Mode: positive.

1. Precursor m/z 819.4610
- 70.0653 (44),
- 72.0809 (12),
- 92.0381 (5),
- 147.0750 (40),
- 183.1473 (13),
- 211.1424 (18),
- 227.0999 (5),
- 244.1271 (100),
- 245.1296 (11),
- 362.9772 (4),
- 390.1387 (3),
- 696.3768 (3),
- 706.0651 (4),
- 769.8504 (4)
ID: By mass alone: 72.0809 C4H10N+, 70.0653 C4H8N+. Elutes at 679 s.

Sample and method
Sample origin: Theonella swinhoei
Instrument: Q Exactive
Study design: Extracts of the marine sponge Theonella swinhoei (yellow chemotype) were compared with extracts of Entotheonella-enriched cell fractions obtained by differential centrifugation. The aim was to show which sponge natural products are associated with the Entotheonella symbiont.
Strain: yellow chemotype
Material: whole sponge extract
Title: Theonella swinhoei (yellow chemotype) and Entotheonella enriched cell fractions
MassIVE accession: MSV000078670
